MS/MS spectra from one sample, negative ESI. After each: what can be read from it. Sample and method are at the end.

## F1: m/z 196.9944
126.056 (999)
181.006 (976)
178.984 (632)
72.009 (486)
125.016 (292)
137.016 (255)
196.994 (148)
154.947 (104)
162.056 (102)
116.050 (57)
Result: Neutral losses: H2O to 178.984. The spectrum may be mixed. Observed at 257 s. Energy setting: 30.

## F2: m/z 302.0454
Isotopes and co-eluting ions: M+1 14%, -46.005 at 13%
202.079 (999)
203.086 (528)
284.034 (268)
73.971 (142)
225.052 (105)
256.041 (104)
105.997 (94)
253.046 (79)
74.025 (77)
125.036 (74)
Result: Composition C10H12N3O6S-; not identified further. A better scan would help confirm this. Much of the strong signal is not assigned to this ion. Observed at 258 s. Energy setting: 30.

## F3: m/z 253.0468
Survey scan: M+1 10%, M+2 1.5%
202.079 (999)
100.004 (596) [C3H2NO3-]
151.051 (468) [C7H7N2O2-]
203.087 (467)
225.052 (419) [C9H9N2O5- loss of CO]
125.036 (406) [C5H5N2O2-]
139.051 (209) [C6H7N2O2-]
165.067 (209) [C8H9N2O2- loss of C2O4]
137.072 (177) [C7H9N2O-]
180.078 (160)
Result: Likely formula C10H10N2O6 ([M-H]-, ion C10H9N2O6-). A better scan would help confirm this. (p = 0.92). Observed at 258 s. Energy setting: 30.

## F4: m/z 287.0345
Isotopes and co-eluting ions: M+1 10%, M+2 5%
166.018 (999) [C4H8NO4S-]
100.004 (387) [C3H2NO3-]
202.079 (298)
225.052 (229) [C9H9N2O5- loss of CH2OS]
160.007 (223) [C5H6NO3S-]
252.063 (198)
179.046 (176) [C8H7N2O3-]
124.007 (170) [C2H6NO3S-]
203.086 (160)
57.976 (149) [CNS-]
Result: Likely formula C10H12N2O6S ([M-H]-, ion C10H11N2O6S-). A better scan would help confirm this. (p = 0.76). Observed at 258 s. Energy setting: 30.

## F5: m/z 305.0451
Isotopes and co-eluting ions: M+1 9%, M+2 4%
225.052 (999) [C9H9N2O5- loss of CH4O2S]
160.007 (671) [C5H6NO3S-]
253.046 (667) [C10H9N2O6- loss of H4OS]
165.067 (619) [C8H9N2O2-]
202.079 (562)
155.082 (374) [C7H11N2O2-]
209.056 (303) [C9H9N2O4- loss of CH4O3S]
74.025 (292) [C2H4NO2-]
203.087 (248)
181.062 (242) [C8H9N2O3-]
Result: Best ion formula, uncertain: C10H13N2O7S-. (p = 0.81). Observed at 258 s. Energy setting: 30.

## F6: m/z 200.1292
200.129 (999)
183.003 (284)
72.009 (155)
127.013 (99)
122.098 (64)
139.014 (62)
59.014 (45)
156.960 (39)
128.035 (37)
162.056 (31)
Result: Best ion formula, uncertain: C10H18NO3-. The spectrum may be mixed. Observed at 257 s. Energy setting: 30.

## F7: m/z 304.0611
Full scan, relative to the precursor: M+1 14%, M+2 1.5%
225.052 (999) [C9H9N2O5- loss of CH5NOS]
253.046 (755) [C10H9N2O6- loss of H5NS]
160.007 (707) [C5H6NO3S-]
182.093 (658) [C8H12N3O2-]
226.083 (645) [C9H12N3O4- loss of CH2O2S]
252.063 (634) [C10H10N3O5- loss of H4OS]
74.025 (617) [C2H4NO2-]
165.067 (605) [C8H9N2O2-]
202.079 (585)
100.004 (517) [C3H2NO3-]
Result: Likely formula C10H15N3O6S ([M-H]-, ion C10H14N3O6S-). A better scan would help confirm this. (p = 0.72). Observed at 258 s. Energy setting: 30.

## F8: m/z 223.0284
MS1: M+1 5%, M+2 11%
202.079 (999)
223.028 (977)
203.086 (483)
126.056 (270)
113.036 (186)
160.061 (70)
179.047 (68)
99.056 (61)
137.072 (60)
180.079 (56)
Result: No annotation. Observed at 256 s. Energy setting: 30.

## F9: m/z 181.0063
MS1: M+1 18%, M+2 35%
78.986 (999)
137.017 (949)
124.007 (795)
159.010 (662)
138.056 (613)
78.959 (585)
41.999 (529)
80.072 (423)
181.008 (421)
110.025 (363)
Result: Best ion formula, uncertain: C9H6ClO2-. Observed at 257 s. Energy setting: 30.

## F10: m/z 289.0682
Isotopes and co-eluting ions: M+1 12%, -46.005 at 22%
202.079 (999)
213.052 (524) [C8H9N2O5- loss of C2H4O3]
203.086 (476)
241.047 (275) [C9H9N2O6- loss of CH4O2]
128.036 (222) [C5H6NO3-]
215.068 (207) [C8H11N2O5- loss of C2H2O3]
197.056 (176) [C8H9N2O4- loss of C2H4O4]
74.025 (175) [C2H4NO2-]
153.067 (123) [C7H9N2O2-]
169.062 (110) [C7H9N2O3-]
Result: Composition C10H13N2O8-; not identified further. Another ion of the same compound would help confirm this. (p = 0.92). Observed at 257 s. Energy setting: 30.

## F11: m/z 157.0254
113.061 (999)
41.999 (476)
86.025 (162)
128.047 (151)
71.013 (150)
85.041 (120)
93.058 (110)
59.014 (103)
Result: Small ions: 86.025 C3H4NO2-, 85.041 C3H5N2O-, 71.013 C3H3O2-, 59.014 C2H3O2-. The spectrum may be mixed. Observed at 259 s. Energy setting: 30.

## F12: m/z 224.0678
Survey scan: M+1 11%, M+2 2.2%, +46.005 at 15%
202.079 (999)
126.056 (665) [C6H8NO2- loss of C3H2N2O2]
203.086 (503)
113.036 (347) [C4H5N2O2-]
137.072 (205) [C7H9N2O- loss of C2HNO3]
97.041 (196) [C4H5N2O-]
125.036 (171) [C5H5N2O2- loss of C4H5NO2]
160.061 (166)
181.062 (129) [C8H9N2O3- loss of HNCO]
99.057 (127) [C4H7N2O-]
Result: Best ion formula, uncertain: C9H10N3O4-. (p = 0.53). Observed at 257 s. Energy setting: 30.

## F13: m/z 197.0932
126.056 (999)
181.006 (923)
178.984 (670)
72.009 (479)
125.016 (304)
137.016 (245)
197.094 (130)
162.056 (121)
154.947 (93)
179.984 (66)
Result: Small ions: 126.056 C6H8NO2-, 72.009 C2H2NO2-. The spectrum may be mixed. Observed at 259 s. Energy setting: 30.

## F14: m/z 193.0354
157.002 (999)
193.035 (911) [C6H9O7- (precursor)]
59.014 (910) [C2H3O2-]
103.004 (678) [C3H3O4- loss of C3H6O3]
72.993 (546) [C2HO3-]
89.024 (524) [C3H5O3-]
113.024 (494) [C5H5O3- loss of CH4O4]
174.901 (333)
71.014 (287) [C3H3O2-]
165.997 (282)
Result: Composition C6H9O7-; not identified further. (p = 1.00). Observed at 256 s. Energy setting: 30.

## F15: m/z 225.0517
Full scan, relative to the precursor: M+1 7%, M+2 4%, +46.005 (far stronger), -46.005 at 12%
202.079 (999)
203.086 (557)
126.056 (367) [C6H8NO2- loss of C3HNO3]
125.036 (252) [C5H5N2O2-]
97.041 (214) [C4H5N2O-]
139.051 (203) [C6H7N2O2- loss of C3H2O3]
113.036 (190) [C4H5N2O2-]
137.072 (147) [C7H9N2O- loss of C2O4]
152.036 (106) [C7H6NO3- loss of C2H3NO2]
181.062 (101) [C8H9N2O3- loss of CO2]
Result: Best ion formula, uncertain: C9H9N2O5-. (p = 0.84). Observed at 257 s. Energy setting: 30.

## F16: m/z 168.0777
98.025 (999) [C4H4NO2- loss of C3H6N2]
112.040 (777) [C5H6NO2- loss of C2H4N2]
41.999 (667) [CNO-]
73.030 (652) [C3H5O2- loss of C4H5N3]
124.077 (631)
124.041 (549) [C6H6NO2- loss of CH4N2]
125.036 (527) [C5H5N2O2- loss of C2H5N]
148.974 (522)
143.909 (491)
140.072 (453)
Result: Likely formula C7H11N3O2 ([M-H]-, ion C7H10N3O2-). (p = 0.84) The spectrum may be mixed. Observed at 256 s. Energy setting: 30.

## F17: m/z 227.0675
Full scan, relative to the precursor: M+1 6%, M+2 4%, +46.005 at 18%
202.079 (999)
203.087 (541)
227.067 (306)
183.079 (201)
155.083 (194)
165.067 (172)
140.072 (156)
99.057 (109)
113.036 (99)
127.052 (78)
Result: Composition C9H11N2O5-; not identified further. A better scan would help confirm this. Much of the strong signal is not assigned to this ion. Observed at 256 s. Energy setting: 30.

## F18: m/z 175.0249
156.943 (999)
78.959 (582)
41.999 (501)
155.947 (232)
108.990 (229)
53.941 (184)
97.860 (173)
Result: Reads as inorganic or metal-containing ion. (p = 0.80) The spectrum may be mixed. Observed at 259 s. Energy setting: 30.

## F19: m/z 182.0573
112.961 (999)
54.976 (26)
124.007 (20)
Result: Best ion formula, uncertain: C7H8N3O3-. Another ion of the same compound would help confirm this. Much of the strong signal is not assigned to this ion. The spectrum may be mixed. Observed at 259 s. Energy setting: 30.

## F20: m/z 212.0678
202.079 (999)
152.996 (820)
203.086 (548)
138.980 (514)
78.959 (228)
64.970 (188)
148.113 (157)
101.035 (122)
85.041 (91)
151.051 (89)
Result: Small ions: 101.035 C3H5N2O2-, 85.041 C3H5N2O-. The spectrum may be mixed. Observed at 259 s. Energy setting: 30.

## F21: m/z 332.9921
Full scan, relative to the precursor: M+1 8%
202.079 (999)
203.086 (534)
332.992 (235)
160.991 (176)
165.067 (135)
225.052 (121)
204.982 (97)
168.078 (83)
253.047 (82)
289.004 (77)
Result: Unassigned. Observed at 259 s. Energy setting: 30.

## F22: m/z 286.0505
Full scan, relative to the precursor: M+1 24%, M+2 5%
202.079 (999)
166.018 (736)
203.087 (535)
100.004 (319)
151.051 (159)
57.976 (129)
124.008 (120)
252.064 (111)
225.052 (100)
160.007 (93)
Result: Best ion formula, uncertain: C10H12N3O5S-. Another ion of the same compound would help confirm this. Observed at 258 s. Energy setting: 30.

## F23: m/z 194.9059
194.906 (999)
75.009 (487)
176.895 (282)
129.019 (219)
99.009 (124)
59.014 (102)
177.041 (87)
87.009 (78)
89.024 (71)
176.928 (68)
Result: Neutral losses: H2O to 176.895. The spectrum may be mixed. Observed at 256 s. Energy setting: 30.

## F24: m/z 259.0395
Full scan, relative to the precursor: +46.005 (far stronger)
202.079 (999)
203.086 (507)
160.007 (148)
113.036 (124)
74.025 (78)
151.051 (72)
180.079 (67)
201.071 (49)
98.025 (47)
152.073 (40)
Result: Best ion formula, uncertain: C9H11N2O5S-. Another ion of the same compound would help confirm this. Much of the strong signal is not assigned to this ion. Observed at 258 s. Energy setting: 30.

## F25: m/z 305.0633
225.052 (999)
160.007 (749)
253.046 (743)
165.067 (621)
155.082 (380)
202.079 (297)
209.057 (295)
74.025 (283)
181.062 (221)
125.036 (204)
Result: Small ions: 125.036 C5H5N2O2-, 74.025 C2H4NO2-. The spectrum may be mixed. Observed at 256 s. Energy setting: 30.

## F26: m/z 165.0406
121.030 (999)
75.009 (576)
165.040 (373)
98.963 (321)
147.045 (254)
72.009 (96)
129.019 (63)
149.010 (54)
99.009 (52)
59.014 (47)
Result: Composition C5H9O6-; not identified further. The spectrum may be mixed. Observed at 260 s. Energy setting: 30.

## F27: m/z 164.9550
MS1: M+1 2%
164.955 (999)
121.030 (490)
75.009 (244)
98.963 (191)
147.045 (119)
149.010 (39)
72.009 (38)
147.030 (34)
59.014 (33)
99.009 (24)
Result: No confident match or formula. Observed at 259 s. Energy setting: 30.

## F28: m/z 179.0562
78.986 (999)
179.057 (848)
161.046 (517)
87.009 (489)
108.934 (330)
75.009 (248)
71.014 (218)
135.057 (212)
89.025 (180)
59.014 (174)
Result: Composition C6H11O6-; not identified further. The spectrum may be mixed. Observed at 256 s. Energy setting: 30.

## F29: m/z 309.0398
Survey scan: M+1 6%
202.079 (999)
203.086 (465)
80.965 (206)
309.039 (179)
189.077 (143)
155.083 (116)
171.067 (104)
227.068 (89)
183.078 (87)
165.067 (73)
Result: Unassigned. Observed at 258 s. Energy setting: 30.

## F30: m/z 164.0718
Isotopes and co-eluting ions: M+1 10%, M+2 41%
121.029 (999) [C7H5O2- loss of C2H5N]
147.045 (844) [C9H7O2- loss of NH3]
75.009 (645)
164.072 (603) [C9H10NO2- (precursor)]
98.963 (403)
72.009 (301) [C2H2NO2- loss of C7H8]
96.966 (243)
124.007 (187)
59.014 (153) [C2H3O2-]
72.993 (137)
Result: Tentatively Phenylalanine, NC(Cc1ccccc1)C(=O)O (C9H11NO2, [M-H]-). A better scan would help confirm this. (p = 0.60). Observed at 256 s. Energy setting: 30.
Ranked candidates for C9H11NO2 [M-H]-: Phenylalanine, NC(Cc1ccccc1)C(=O)O 0.60 | other 0.40

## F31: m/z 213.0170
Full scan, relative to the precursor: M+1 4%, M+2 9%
202.079 (999)
152.996 (911) [C3H6O5P- loss of C2H4O2]
138.980 (528) [C2H4O5P- loss of C3H6O2]
203.087 (520)
213.017 (368) [C5H10O7P- (precursor)]
78.959 (219) [O3P-]
101.036 (116)
148.114 (93)
64.970 (89)
82.030 (84)
Result: Composition C5H10O7P-; not identified further. (p = 0.99). Observed at 256 s. Energy setting: 30.

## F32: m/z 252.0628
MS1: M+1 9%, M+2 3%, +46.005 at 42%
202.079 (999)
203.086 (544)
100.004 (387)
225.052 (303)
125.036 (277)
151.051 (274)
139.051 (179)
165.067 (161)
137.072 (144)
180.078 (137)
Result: Neutral losses: HCN to 225.052. Small ions: 137.072 C7H9N2O-, 125.036 C5H5N2O2-, 100.004 C3H2NO3-. Observed at 257 s. Energy setting: 30.

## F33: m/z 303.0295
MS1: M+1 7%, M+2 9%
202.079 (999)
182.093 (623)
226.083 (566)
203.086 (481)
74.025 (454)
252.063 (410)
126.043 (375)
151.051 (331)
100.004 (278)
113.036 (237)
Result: Small ions: 113.036 C4H5N2O2-, 100.004 C3H2NO3-, 74.025 C2H4NO2-. Observed at 257 s. Energy setting: 30.

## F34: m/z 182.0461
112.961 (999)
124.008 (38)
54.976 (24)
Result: Best ion formula, uncertain: C8H8NO4-. Much of the strong signal is not assigned to this ion. The spectrum may be mixed. Observed at 256 s. Energy setting: 30.

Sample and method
Acquired on: Thermo Orbitrap Exploris 120
Run type: pooled QC
Sample metadata: material: Tumor cells; chromatography: HILIC; ACQUITY UPLC BEH Amide (150 x 2.1 mm, 1.7 μm)
Title: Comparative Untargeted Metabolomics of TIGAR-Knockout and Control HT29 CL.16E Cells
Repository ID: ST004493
